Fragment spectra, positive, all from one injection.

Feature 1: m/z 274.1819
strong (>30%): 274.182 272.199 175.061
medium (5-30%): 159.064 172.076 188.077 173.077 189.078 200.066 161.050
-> Probably not a sample metabolite as such: calcium adduct ion, CaC16H28N+. RT 7.8 min.

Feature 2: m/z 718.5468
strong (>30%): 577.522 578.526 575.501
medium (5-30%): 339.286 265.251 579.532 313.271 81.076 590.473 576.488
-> Tentative composition C39H77NO8P+. RT 8.5 min.
Assigned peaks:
m/z 265.251 C18H33O+
m/z 313.271 C19H37O3+
m/z 339.286 C21H39O3+
m/z 577.522 C37H69O4+
m/z 578.526 C33H73NO4P+

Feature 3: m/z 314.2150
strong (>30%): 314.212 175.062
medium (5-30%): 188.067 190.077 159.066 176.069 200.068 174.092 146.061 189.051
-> Tentative composition C20H28NO2+. This scan alone may not settle the call. RT 6.4 min.
Possible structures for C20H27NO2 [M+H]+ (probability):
1-hydroxy-2-[(Z)-undec-4-enyl]quinolin-4-one, CCCCCCC=CCCCc1cc(=O)c2ccccc2n1O 12%
something else 88%
Assigned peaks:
m/z 146.061 C9H8NO+
m/z 174.092 C11H12NO+
m/z 176.069 C10H10NO2+
m/z 200.068 C12H10NO2+
m/z 314.212 C20H28NO2+ precursor

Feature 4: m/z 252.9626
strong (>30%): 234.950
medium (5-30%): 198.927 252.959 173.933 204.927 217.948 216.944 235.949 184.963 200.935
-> Reads as inorganic or metal-containing ion. RT 10.0 min.

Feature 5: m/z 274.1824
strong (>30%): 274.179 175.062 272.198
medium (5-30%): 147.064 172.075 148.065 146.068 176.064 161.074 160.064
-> Tentative composition C17H24NO2+. This scan alone may not settle the call. RT 6.6 min.

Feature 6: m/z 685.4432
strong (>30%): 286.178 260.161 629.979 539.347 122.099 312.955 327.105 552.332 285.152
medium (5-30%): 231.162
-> Tentative composition C42H63NaO4P+. Another ion of the same compound would help confirm this. RT 7.5 min.

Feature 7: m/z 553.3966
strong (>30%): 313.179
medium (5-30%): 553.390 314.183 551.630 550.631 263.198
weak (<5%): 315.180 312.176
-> Ion C30H58NaO5S+, likely [M+Na]+ of C30H58O5S; structure open. RT 7.7 min.
Possible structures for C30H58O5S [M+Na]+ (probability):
Didodecyl 3,3'-sulphinylbispropionate, CCCCCCCCCCCCOC(=O)CC[S+]([O-])CCC(=O)OCCCCCCCCCCCC 37%
something else 63%

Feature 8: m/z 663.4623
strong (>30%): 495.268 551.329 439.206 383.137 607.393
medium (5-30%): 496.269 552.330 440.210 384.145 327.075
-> [M+H]+ of C42H63O4P, probably Tris(2,4-di-tert-butylphenyl)phosphate, CC(C)(C)c1ccc(OP(=O)(Oc2ccc(C(C)(C)C)cc2C(C)(C)C)Oc2ccc(C(C)(C)C)cc2C(C)(C)C)c(C(C)(C)C)c1. Class: Organic phosphoric acids and derivatives. RT 7.0 min.
Possible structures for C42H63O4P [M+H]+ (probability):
Tris(2,4-di-tert-butylphenyl)phosphate, CC(C)(C)c1ccc(OP(=O)(Oc2ccc(C(C)(C)C)cc2C(C)(C)C)Oc2ccc(C(C)(C)C)cc2C(C)(C)C)c(C(C)(C)C)c1 82%
something else 18%
Assigned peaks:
m/z 327.075 C18H16O4P+
m/z 383.137 C22H24O4P+
m/z 439.206 C26H32O4P+
m/z 495.268 C30H40O4P+
m/z 551.329 C34H48O4P+
m/z 607.393 C38H56O4P+ (C4H8 lost)

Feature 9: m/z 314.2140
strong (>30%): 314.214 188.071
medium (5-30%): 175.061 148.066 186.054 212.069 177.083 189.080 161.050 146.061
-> Tentative composition C20H28NO2+. RT 7.9 min.
Possible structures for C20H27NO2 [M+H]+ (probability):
1-hydroxy-2-[(Z)-undec-4-enyl]quinolin-4-one, CCCCCCC=CCCCc1cc(=O)c2ccccc2n1O 37%
something else 63%
Assigned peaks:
m/z 146.061 C9H8NO+
m/z 186.054 C11H8NO2+
m/z 188.071 C11H10NO2+
m/z 314.214 C20H28NO2+ precursor

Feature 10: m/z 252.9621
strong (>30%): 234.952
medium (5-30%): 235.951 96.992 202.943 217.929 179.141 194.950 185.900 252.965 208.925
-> Reads as inorganic or metal-containing ion. RT 9.7 min.

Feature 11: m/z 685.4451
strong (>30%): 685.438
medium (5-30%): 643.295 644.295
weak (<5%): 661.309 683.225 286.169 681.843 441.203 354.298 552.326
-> The ion is C42H63NaO4P+. Another ion of the same compound would help confirm this. RT 7.0 min.

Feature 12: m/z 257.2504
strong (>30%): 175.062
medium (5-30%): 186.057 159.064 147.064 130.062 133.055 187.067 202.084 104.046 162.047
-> Tentative composition C16H33O2+. This scan alone may not settle the call. Some main peaks are unassigned, so the spectrum may be mixed. RT 6.3 min.

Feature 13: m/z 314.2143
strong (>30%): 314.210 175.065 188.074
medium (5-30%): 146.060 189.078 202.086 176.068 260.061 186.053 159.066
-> Tentative composition C20H28NO2+. RT 7.0 min.

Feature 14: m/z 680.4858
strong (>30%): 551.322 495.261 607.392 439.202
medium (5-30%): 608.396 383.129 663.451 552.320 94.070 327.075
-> [M+NH4]+ of C42H63O4P; best candidate, uncertain: Tris(2,4-di-tert-butylphenyl)phosphate, CC(C)(C)c1ccc(OP(=O)(Oc2ccc(C(C)(C)C)cc2C(C)(C)C)Oc2ccc(C(C)(C)C)cc2C(C)(C)C)c(C(C)(C)C)c1. RT 7.1 min.
Possible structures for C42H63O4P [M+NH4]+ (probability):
Tris(2,4-di-tert-butylphenyl)phosphate, CC(C)(C)c1ccc(OP(=O)(Oc2ccc(C(C)(C)C)cc2C(C)(C)C)Oc2ccc(C(C)(C)C)cc2C(C)(C)C)c(C(C)(C)C)c1 57%
something else 43%
Assigned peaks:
m/z 327.075 C18H16O4P+
m/z 439.202 C26H32O4P+
m/z 495.261 C30H40O4P+
m/z 551.322 C34H48O4P+
m/z 552.320 C33H47NO4P+
m/z 607.392 C38H56O4P+ (C4H11N lost)
m/z 663.451 C42H64O4P+ (NH3 lost)

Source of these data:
Source: Pseudomonas aeruginosa
MS platform: microTOF LC
Strain: PA14
Genotype: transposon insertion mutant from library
Extract: ethyl acetate/methanol
Dataset: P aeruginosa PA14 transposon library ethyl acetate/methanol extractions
Keywords: proteomics
